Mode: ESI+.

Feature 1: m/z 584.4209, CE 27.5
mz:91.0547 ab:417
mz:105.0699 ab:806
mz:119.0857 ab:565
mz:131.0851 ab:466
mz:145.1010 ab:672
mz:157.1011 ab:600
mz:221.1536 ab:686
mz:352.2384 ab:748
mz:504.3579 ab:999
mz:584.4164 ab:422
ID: Small ions: 157.1011 C12H13+, 145.1010 C11H13+, 131.0851 C10H11+, 119.0857 C9H11+, 105.0699 C8H9+, 91.0547 C7H7+. Commonly read as 91.0547 (benzyl or tropylium), though other structures fit. Tentative formulas, best first: C38H54N3O2+ 0.40.

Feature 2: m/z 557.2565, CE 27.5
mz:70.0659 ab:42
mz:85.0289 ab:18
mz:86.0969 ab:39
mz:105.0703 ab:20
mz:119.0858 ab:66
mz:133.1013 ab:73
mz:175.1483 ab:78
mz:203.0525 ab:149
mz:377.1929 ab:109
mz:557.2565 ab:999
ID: Precursor loses C6H12O6 to 377.1929. Small ions: 133.1013 C10H13+, 119.0858 C9H11+, 105.0703 C8H9+, 86.0969 C5H12N+, 85.0289 C4H5O2+. Commonly read as 86.0969 (leucine or isoleucine immonium), though other structures fit.

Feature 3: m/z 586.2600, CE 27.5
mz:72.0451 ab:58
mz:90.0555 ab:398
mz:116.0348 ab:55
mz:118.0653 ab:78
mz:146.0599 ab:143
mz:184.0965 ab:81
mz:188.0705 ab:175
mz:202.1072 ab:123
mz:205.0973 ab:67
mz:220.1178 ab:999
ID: Small ions: 118.0653 C8H8N+, 90.0555 C3H8NO2+.

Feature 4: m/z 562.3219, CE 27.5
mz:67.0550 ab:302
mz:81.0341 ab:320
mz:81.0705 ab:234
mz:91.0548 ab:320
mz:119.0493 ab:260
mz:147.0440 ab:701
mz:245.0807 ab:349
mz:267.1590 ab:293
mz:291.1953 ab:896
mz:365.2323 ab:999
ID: Likely formula C27H44O11 ([M+NH4]+, ion C27H48NO11+).
Fragment ions: 365.2323 = C21H33O5+ (C6H15NO6 lost); 291.1953 = C18H27O3+; 267.1590 = C15H23O4+; 245.0807 = C14H13O4+; 147.0440 = C9H7O2+; 119.0493 = C8H7O+; 91.0548 = C7H7+; 81.0705 = C6H9+; 81.0341 = C5H5O+; 67.0550 = C5H7+

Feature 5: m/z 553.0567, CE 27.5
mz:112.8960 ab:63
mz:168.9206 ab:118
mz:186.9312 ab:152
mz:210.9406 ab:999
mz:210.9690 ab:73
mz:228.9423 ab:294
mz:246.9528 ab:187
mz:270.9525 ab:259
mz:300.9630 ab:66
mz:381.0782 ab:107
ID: Reads as inorganic or metal-containing ion.

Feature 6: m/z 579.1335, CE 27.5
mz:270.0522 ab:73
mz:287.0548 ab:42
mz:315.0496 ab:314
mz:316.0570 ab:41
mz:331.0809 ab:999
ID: [M+H]+ of C26H26O15; probably tricin 7-(6-malonylglucoside), COc1cc(-c2cc(=O)c3c(O)cc(OC4OC(COC(=O)CC(=O)O)C(O)C(O)C4O)cc3o2)cc(OC)c1O or a near isomer.
Ranked candidates: COc1cc(-c2[o+]c3cc(O)cc(O)c3cc2OC2OC(COC(=O)CC(=O)O)C(O)C(O)C2O)cc(OC)c1O as [M]+, p=0.19; tricin 7-(6-malonylglucoside), COc1cc(-c2cc(=O)c3c(O)cc(OC4OC(COC(=O)CC(=O)O)C(O)C(O)C4O)cc3o2)cc(OC)c1O as [M+H]+, p=0.10; other, p=0.71
Fragment ions: 331.0809 = C17H15O7+; 315.0496 = C16H11O7+; 287.0548 = C15H11O6+

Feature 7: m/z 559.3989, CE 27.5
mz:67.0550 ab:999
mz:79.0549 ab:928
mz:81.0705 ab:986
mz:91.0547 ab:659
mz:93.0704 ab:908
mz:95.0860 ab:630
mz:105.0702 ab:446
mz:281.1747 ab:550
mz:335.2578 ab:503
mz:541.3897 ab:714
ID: Ion formula probably C34H55O6+.
Fragment ions: 541.3897 = C34H53O5+ (H2O lost); 335.2578 = C21H35O3+; 281.1747 = C16H25O4+; 105.0702 = C8H9+; 95.0860 = C7H11+; 93.0704 = C7H9+; 91.0547 = C7H7+; 81.0705 = C6H9+; 79.0549 = C6H7+; 67.0550 = C5H7+

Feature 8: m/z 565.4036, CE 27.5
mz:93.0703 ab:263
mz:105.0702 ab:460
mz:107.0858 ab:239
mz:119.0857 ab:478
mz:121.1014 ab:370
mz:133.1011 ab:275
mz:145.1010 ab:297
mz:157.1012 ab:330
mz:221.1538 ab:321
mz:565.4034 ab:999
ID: [M+H]+ of C40H52O2; a weak lead is CC(C#CC1=C(C)CC(O)CC1(C)C)=CC=CC(C)=CC=CC=C(C)C=CC=C(C)C#CC1C(C)=CC(O)CC1(C)C or something close to it. Class: Prenol lipids.
Ranked candidates: violaxanthin, CC(C=CC=C(C)C=CC12OC1(C)CC(O)CC2(C)C)=CC=CC=C(C)C=CC=C(C)C=CC12OC1(C)CC(O)CC2(C)C as [M+H-2H2O]+, p=0.05; CC(C#CC1=C(C)CC(O)CC1(C)C)=CC=CC(C)=CC=CC=C(C)C=CC=C(C)C#CC1C(C)=CC(O)CC1(C)C as [M+H]+, p=0.05; other, p=0.90
Fragment ions: 565.4034 = C40H53O2+ precursor; 221.1538 = C14H21O2+; 157.1012 = C12H13+; 145.1010 = C11H13+; 133.1011 = C10H13+; 121.1014 = C9H13+; 119.0857 = C9H11+; 107.0858 = C8H11+; 105.0702 = C8H9+; 93.0703 = C7H9+

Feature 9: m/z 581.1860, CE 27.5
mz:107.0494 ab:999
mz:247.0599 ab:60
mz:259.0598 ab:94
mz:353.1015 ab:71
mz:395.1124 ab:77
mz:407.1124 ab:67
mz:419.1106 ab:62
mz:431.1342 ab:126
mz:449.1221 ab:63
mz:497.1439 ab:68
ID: Likely formula C27H32O14 ([M+H]+, ion C27H33O14+).
Ranked candidates for C27H34O15 [M+H-H2O]+: Phloretin + C-Hex, C-Hex, O=C(CCc1ccc(O)cc1)c1c(O)c(C2OC(CO)C(O)C(O)C2O)c(O)c(C2OC(CO)C(O)C(O)C2O)c1O, p=0.10; other, p=0.90
Fragment ions: 497.1439 = C26H25O10+ (CH8O4 lost); 449.1221 = C25H21O8+ (C2H12O6 lost); 431.1342 = C22H23O9+ (C5H10O5 lost); 353.1015 = C20H17O6+; 259.0598 = C14H11O5+; 247.0599 = C13H11O5+; 107.0494 = C7H7O+

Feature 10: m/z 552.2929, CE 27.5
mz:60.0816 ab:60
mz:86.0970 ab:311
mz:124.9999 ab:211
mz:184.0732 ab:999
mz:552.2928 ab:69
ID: Tentative formulas, best first: C25H47NO10P+ 0.58; C30H43NNaO7+ 0.37. Top candidate: [M+H]+ of C25H46NO10P. Under C25H47NO10P+: fragment formulas: 184.0732 C5H15NO4P+, 124.9999 C2H6O4P+, 86.0970 C5H12N+, 60.0816 C3H10N+.

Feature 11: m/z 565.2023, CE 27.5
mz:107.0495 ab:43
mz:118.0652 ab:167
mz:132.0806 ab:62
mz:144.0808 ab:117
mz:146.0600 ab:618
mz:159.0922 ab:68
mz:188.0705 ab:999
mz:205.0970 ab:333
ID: Tentative formulas, best first: C26H33N2O12+ 0.57. Under C26H33N2O12+: assigned ions: 205.0970 C11H13N2O2+, 188.0705 C11H10NO2+, 159.0922 C10H11N2+, 146.0600 C9H8NO+, 144.0808 C10H10N+, 132.0806 C9H10N+, 118.0652 C8H8N+, 107.0495 C7H7O+.

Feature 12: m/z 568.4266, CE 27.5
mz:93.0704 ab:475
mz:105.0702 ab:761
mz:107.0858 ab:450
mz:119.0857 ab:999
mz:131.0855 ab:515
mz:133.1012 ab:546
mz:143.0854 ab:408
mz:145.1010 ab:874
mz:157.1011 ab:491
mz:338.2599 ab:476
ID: Small ions: 157.1011 C12H13+, 145.1010 C11H13+, 143.0854 C11H11+, 133.1012 C10H13+, 131.0855 C10H11+, 119.0857 C9H11+, 107.0858 C8H11+, 105.0702 C8H9+, 93.0704 C7H9+.

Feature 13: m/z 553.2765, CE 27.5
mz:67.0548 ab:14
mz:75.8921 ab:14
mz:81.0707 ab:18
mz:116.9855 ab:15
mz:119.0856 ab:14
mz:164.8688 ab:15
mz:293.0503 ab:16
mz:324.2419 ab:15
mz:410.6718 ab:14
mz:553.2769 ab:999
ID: Ion formula probably C30H42NaO8+.

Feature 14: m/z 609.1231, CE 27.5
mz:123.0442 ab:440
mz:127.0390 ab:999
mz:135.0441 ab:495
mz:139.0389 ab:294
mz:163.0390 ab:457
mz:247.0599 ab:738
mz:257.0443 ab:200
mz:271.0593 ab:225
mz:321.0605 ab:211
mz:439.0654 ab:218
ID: [M+H]+ of C30H24O14; a weak lead is O=C1c2c(O)cc3c(c2OC(c2cc(O)c(O)c(O)c2)C1O)C(c1c(O)cc(O)cc1O)C(O)C(c1ccc(O)c(O)c1)O3 or something close to it.
Ranked candidates for C30H24O14 [M+H]+: O=C1c2c(O)cc(O)c(C3c4c(O)cc(O)cc4OC(c4ccc(O)c(O)c4)C3O)c2OC(c2cc(O)c(O)c(O)c2)C1O (in silico), p=0.12; O=C1c2c(O)cc3c(c2OC(c2cc(O)c(O)c(O)c2)C1O)C(c1c(O)cc(O)cc1O)C(O)C(c1cc(O)cc(O)c1)O3, p=0.08; O=C1c2c(O)cc3c(c2OC(c2cc(O)c(O)c(O)c2)C1O)C(c1c(O)cc(O)cc1O)C(O)C(c1ccc(O)c(O)c1)O3, p=0.05; O=C1c2c(cc(O)c(C3c4c(O)cc(O)cc4OC(c4ccc(O)c(O)c4)C3O)c2O)OC(c2cc(O)c(O)c(O)c2)C1O (in silico), p=0.04; Oc1cc(O)c2c(c1)OC1(c3cc(O)c(O)c(O)c3)Oc3cc(O)c4c(c3C2C1O)OC(c1cc(O)c(O)c(O)c1)C(O)C4, p=0.03; other, p=0.68
Fragment ions: 439.0654 = C22H15O10+ (C8H10O4 lost); 321.0605 = C15H13O8+; 271.0593 = C15H11O5+; 257.0443 = C14H9O5+; 247.0599 = C13H11O5+; 163.0390 = C9H7O3+; 139.0389 = C7H7O3+; 135.0441 = C8H7O2+; 127.0390 = C6H7O3+; 123.0442 = C7H7O2+

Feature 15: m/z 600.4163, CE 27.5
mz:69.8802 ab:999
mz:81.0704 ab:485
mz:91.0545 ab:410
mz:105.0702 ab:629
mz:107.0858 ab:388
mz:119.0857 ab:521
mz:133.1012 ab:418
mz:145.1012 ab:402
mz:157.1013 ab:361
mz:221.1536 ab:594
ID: Small ions: 157.1013 C12H13+, 145.1012 C11H13+, 133.1012 C10H13+, 119.0857 C9H11+, 107.0858 C8H11+, 105.0702 C8H9+, 91.0545 C7H7+, 81.0704 C6H9+. Commonly read as 91.0545 (benzyl or tropylium), though other structures fit.

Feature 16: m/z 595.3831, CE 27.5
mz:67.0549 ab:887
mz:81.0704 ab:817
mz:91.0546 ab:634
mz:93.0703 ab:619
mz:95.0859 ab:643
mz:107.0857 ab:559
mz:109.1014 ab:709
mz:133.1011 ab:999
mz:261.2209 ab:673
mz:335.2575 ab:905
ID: Likely formula C33H54O9 ([M+H]+, ion C33H55O9+).
Fragment ions: 335.2575 = C21H35O3+; 261.2209 = C18H29O+; 133.1011 = C10H13+; 109.1014 = C8H13+; 107.0857 = C8H11+; 95.0859 = C7H11+; 93.0703 = C7H9+; 91.0546 = C7H7+; 81.0704 = C6H9+; 67.0549 = C5H7+

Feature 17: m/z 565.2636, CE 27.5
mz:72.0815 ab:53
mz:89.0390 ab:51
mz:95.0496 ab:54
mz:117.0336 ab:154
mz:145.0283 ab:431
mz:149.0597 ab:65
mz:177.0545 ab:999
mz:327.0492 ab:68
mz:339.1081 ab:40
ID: Likely formula C29H40O11 ([M+H]+, ion C29H41O11+).
Fragment ions: 339.1081 = C16H19O8+; 177.0545 = C10H9O3+; 149.0597 = C9H9O2+; 145.0283 = C9H5O2+; 117.0336 = C8H5O+; 95.0496 = C6H7O+; 89.0390 = C7H5+

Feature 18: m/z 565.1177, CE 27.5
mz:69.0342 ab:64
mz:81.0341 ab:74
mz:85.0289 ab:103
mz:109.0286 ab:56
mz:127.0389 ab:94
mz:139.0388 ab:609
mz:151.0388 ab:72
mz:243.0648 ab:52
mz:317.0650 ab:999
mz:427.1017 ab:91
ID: [M+H]+ of C25H24O15; probably Isorhamnetin 3-(6''-malonylglucoside), COc1cc(-c2oc3cc(O)cc(O)c3c(=O)c2OC2OC(COC(=O)CC(=O)O)C(O)C(O)C2O)ccc1O or a near isomer.
Ranked candidates for C25H24O15 [M+H]+: Isorhamnetin 3-(6''-malonylglucoside), COc1cc(-c2oc3cc(O)cc(O)c3c(=O)c2OC2OC(COC(=O)CC(=O)O)C(O)C(O)C2O)ccc1O, p=0.44; other, p=0.56
Fragment ions: 427.1017 = C22H19O9+ (C3H6O6 lost); 317.0650 = C16H13O7+; 243.0648 = C14H11O4+; 151.0388 = C8H7O3+; 139.0388 = C7H7O3+; 127.0389 = C6H7O3+; 109.0286 = C6H5O2+; 85.0289 = C4H5O2+; 81.0341 = C5H5O+; 69.0342 = C4H5O+

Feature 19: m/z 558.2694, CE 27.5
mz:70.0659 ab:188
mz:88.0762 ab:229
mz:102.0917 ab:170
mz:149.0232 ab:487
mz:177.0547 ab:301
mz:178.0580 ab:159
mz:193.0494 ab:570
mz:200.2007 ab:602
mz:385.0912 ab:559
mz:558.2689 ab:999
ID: Tentative formulas, best first: C30H40NO9+ 0.75. Under C30H40NO9+: fragments: 385.0912 C20H17O8+, 200.2007 C12H26NO+, 193.0494 C10H9O4+, 177.0547 C10H9O3+, 149.0232 C8H5O3+.

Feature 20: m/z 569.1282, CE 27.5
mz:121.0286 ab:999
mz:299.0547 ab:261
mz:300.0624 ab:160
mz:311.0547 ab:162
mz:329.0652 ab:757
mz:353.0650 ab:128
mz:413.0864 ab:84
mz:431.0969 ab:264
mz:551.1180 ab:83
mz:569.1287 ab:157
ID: [M+H]+ of C28H24O13; a weak lead is 2''-O-p-Hydroxybenzoylorientin, O=C(OC1C(c2c(O)cc(O)c3c(=O)cc(-c4ccc(O)c(O)c4)oc23)OC(CO)C(O)C1O)c1ccc(O)cc1 or something close to it. Class: Flavonoids.
Ranked candidates for C28H24O13 [M+H]+: 2''-O-p-Hydroxybenzoylorientin, O=C(OC1C(c2c(O)cc(O)c3c(=O)cc(-c4ccc(O)c(O)c4)oc23)OC(CO)C(O)C1O)c1ccc(O)cc1, p=0.13; other, p=0.87
Fragment ions: 569.1287 = C28H25O13+ precursor; 551.1180 = C28H23O12+ (H2O lost); 431.0969 = C21H19O10+ (C7H6O3 lost); 413.0864 = C21H17O9+ (C7H8O4 lost); 353.0650 = C19H13O7+; 329.0652 = C17H13O7+; 311.0547 = C17H11O6+; 300.0624 = C16H12O6+•; 299.0547 = C16H11O6+; 121.0286 = C7H5O2+

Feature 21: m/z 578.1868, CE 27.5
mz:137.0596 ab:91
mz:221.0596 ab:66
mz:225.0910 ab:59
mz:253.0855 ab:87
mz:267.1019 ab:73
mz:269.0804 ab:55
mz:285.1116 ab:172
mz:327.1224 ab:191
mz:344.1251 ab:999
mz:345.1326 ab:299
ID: Ion formula probably C27H32NO13+.
Fragment ions: 345.1326 = C19H21O6+; 344.1251 = C19H20O6+•; 327.1224 = C19H19O5+; 285.1116 = C17H17O4+; 269.0804 = C16H13O4+; 267.1019 = C17H15O3+; 253.0855 = C16H13O3+; 225.0910 = C15H13O2+; 221.0596 = C15H9O2+; 137.0596 = C8H9O2+

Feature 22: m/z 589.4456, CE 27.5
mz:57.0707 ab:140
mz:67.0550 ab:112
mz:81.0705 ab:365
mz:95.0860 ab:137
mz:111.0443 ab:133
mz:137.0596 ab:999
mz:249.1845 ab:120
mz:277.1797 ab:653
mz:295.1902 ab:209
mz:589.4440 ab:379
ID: Small ions: 111.0443 C6H7O2+, 95.0860 C7H11+.

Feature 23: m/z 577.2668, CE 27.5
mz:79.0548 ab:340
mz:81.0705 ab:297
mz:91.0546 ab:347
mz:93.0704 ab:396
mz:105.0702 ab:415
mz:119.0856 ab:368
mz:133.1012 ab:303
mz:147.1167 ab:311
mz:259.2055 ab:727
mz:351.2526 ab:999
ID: Tentatively the lipid SQMG 18:4 (C27H44O11S, [M+H]+).
Fragment ions: 351.2526 = C21H35O4+; 259.2055 = C18H27O+; 147.1167 = C11H15+; 133.1012 = C10H13+; 119.0856 = C9H11+; 105.0702 = C8H9+; 93.0704 = C7H9+; 91.0546 = C7H7+; 81.0705 = C6H9+; 79.0548 = C6H7+

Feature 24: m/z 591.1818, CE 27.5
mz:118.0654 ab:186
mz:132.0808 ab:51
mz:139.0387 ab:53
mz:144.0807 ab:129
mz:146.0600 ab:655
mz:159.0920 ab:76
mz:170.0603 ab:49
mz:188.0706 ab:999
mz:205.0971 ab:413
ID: Tentative formulas, best first: C27H31N2O13+ 0.60. Under C27H31N2O13+: fragment formulas: 205.0971 C11H13N2O2+, 188.0706 C11H10NO2+, 170.0603 C11H8NO+, 159.0920 C10H11N2+, 146.0600 C9H8NO+, 144.0807 C10H10N+, 139.0387 C7H7O3+, 132.0808 C9H10N+, 118.0654 C8H8N+.

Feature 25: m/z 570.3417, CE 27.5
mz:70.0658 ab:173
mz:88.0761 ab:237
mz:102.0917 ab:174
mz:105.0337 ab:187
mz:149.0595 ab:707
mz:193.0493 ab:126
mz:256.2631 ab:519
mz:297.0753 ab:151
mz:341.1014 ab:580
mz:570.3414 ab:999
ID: Tentative formulas, best first: C33H48NO7+ 0.80. Under C33H48NO7+: fragment formulas: 341.1014 C19H17O6+, 297.0753 C17H13O5+, 256.2631 C16H34NO+, 193.0493 C10H9O4+, 149.0595 C9H9O2+, 105.0337 C7H5O+, 102.0917 C5H12NO+, 88.0761 C4H10NO+, 70.0658 C4H8N+.

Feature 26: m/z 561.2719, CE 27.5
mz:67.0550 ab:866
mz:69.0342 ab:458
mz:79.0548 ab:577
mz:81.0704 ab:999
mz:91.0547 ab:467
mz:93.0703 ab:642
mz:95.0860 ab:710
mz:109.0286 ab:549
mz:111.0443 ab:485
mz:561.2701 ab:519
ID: Ion formula probably C27H45O10S+.
Fragment ions: 561.2701 = C27H45O10S+ precursor; 111.0443 = C6H7O2+; 109.0286 = C6H5O2+; 95.0860 = C7H11+; 93.0703 = C7H9+; 91.0547 = C7H7+; 81.0704 = C6H9+; 79.0548 = C6H7+; 69.0342 = C4H5O+; 67.0550 = C5H7+

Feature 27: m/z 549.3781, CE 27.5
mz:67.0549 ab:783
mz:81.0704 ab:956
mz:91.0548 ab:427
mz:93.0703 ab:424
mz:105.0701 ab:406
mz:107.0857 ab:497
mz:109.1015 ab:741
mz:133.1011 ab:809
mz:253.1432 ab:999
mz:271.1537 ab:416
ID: Ion formula probably C32H53O7+.
Fragment ions: 271.1537 = C14H23O5+; 253.1432 = C14H21O4+; 133.1011 = C10H13+; 109.1015 = C8H13+; 107.0857 = C8H11+; 105.0701 = C8H9+; 93.0703 = C7H9+; 91.0548 = C7H7+; 81.0704 = C6H9+; 67.0549 = C5H7+

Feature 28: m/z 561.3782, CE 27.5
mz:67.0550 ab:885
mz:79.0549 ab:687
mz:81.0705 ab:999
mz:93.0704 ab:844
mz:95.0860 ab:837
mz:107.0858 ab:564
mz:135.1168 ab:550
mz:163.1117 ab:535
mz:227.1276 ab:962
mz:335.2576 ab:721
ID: Likely formula C33H52O7 ([M+H]+, ion C33H53O7+).
Fragment ions: 335.2576 = C21H35O3+; 227.1276 = C12H19O4+; 163.1117 = C11H15O+; 135.1168 = C10H15+; 107.0858 = C8H11+; 95.0860 = C7H11+; 93.0704 = C7H9+; 81.0705 = C6H9+; 79.0549 = C6H7+; 67.0550 = C5H7+

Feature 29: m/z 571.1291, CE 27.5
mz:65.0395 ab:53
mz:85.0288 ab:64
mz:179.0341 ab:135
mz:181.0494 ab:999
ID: Small ions: 85.0288 C4H5O2+.

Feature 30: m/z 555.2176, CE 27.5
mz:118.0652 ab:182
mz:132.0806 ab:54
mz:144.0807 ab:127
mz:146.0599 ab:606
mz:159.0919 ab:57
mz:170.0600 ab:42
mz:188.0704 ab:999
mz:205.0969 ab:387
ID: Tentative formulas, best first: C25H35N2O12+ 0.64. Under C25H35N2O12+: main product ions: 205.0969 C11H13N2O2+, 188.0704 C11H10NO2+, 170.0600 C11H8NO+, 159.0919 C10H11N2+, 146.0599 C9H8NO+, 144.0807 C10H10N+, 132.0806 C9H10N+, 118.0652 C8H8N+.

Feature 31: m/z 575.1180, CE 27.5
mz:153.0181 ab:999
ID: [M+H]+ of C30H22O12, probably O=C1c2c(O)cc(O)cc2OC(c2ccc(O)c(O)c2)C1C1C(=O)c2c(O)cc(O)cc2OC1c1ccc(O)c(O)c1.
Ranked candidates for C30H22O12 [M+H]+: O=C1c2c(O)cc(O)cc2OC(c2ccc(O)c(O)c2)C1C1C(=O)c2c(O)cc(O)cc2OC1c1ccc(O)c(O)c1, p=0.70; other, p=0.30
Fragment ions: 153.0181 = C7H5O4+

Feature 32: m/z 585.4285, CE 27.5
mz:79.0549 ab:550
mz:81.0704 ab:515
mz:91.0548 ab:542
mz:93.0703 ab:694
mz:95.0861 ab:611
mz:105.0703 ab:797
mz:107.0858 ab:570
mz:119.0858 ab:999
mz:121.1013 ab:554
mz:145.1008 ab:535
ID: Small ions: 145.1008 C11H13+, 121.1013 C9H13+, 119.0858 C9H11+, 107.0858 C8H11+, 105.0703 C8H9+, 95.0861 C7H11+, 93.0703 C7H9+, 81.0704 C6H9+. Tentative formulas, best first: C40H57O3+ 0.15.

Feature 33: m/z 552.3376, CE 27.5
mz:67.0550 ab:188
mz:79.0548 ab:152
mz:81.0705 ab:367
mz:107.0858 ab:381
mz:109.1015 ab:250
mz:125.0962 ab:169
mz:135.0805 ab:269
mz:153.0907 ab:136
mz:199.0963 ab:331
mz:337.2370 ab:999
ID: Likely formula C26H46O11 ([M+NH4]+, ion C26H50NO11+).
Fragment ions: 199.0963 = C10H15O4+; 153.0907 = C9H13O2+; 135.0805 = C9H11O+; 125.0962 = C8H13O+; 109.1015 = C8H13+; 107.0858 = C8H11+; 81.0705 = C6H9+; 79.0548 = C6H7+; 67.0550 = C5H7+

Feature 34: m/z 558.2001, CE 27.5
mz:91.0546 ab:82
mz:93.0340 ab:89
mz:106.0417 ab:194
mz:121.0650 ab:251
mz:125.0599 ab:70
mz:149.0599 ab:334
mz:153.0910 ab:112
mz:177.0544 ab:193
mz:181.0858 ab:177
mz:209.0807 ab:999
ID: Likely formula C25H32O11S ([M+NH4]+, ion C25H36NO11S+).
Fragment ions: 209.0807 = C11H13O4+; 181.0858 = C10H13O3+; 177.0544 = C10H9O3+; 153.0910 = C9H13O2+; 149.0599 = C9H9O2+; 125.0599 = C7H9O2+; 121.0650 = C8H9O+; 106.0417 = C7H6O+•; 93.0340 = C6H5O+; 91.0546 = C7H7+

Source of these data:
Source given for the study: Cyperus rotundus
Mass spectrometer: Q Exactive
Title: Reference metabolome of Cyperus rotundus, several tissues, redundant spectra removed
